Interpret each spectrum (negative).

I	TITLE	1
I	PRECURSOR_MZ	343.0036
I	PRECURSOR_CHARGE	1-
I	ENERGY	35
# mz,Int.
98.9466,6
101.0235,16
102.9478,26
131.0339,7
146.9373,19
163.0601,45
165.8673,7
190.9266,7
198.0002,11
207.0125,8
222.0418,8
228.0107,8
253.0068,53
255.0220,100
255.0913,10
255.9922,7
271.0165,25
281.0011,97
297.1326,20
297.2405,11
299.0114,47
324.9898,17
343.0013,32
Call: Best ion formula, uncertain: C15H7N2O6S-. Confidence 0.56. Retention time: 488 s.
Peaks:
  343.0013 = precursor
  271.0165 = C13H7N2O3S- (C2O3 lost)
  255.0220 = C13H7N2O2S- (C2O4 lost)

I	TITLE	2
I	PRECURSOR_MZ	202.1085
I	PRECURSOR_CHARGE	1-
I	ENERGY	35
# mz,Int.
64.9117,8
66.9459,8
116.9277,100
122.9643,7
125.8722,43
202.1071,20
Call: Best ion formula, uncertain: C9H16NO4-. Much of the strong signal is not assigned to this ion. Retention time: 486 s.

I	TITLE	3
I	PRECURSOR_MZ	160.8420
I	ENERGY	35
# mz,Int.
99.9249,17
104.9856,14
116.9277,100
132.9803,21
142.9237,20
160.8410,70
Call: Likely inorganic or metal-containing ion. Confidence 0.80. The spectrum may be mixed. Retention time: 487 s.

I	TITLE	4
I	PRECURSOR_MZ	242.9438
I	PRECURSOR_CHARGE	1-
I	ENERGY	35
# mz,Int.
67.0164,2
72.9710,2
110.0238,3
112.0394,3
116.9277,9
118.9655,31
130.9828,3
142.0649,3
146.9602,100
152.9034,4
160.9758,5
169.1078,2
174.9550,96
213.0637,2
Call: Likely inorganic or metal-containing ion. This scan alone may not settle the call. Confidence 0.78. Retention time: 487 s.

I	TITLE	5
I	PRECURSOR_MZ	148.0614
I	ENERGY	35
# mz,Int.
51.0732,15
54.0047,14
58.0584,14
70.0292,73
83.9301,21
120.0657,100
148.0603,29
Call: Best ion formula, uncertain: C5H10NO4-. This scan alone may not settle the call. Confidence 0.86. Retention time: 486 s.
Peaks:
  148.0603 = precursor
  120.0657 = C4H10NO3- (CO lost)
  70.0292 = C3H4NO- (C2H6O3 lost)

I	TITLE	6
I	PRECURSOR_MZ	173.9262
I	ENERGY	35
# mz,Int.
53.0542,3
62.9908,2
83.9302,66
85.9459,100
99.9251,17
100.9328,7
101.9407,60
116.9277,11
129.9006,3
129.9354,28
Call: Likely inorganic or metal-containing ion. Confidence 0.80. Retention time: 487 s.

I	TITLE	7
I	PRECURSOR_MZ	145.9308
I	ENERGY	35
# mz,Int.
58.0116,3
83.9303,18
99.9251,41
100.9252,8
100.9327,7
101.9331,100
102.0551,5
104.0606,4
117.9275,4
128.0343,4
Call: Likely inorganic or metal-containing ion. Confidence 0.80. Retention time: 487 s.

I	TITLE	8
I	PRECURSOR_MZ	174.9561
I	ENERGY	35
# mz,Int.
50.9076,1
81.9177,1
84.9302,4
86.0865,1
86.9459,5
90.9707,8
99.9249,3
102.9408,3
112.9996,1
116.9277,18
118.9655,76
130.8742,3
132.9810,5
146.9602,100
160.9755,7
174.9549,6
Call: Reads as calcium adduct ion (CaC3H3O6-). Confidence 0.89. Retention time: 488 s.

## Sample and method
Organism or sample type: Homo sapiens
MS platform: Thermo Fusion Tribrid Orbitrap
Study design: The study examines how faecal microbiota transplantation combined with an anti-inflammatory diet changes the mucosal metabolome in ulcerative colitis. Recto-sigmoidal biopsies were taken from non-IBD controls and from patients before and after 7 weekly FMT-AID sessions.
Sample metadata: treatment: none (non-IBD control); material: colon biopsy; clinical group: non-IBD control; sample source: Biopsy; factor: Control
Title: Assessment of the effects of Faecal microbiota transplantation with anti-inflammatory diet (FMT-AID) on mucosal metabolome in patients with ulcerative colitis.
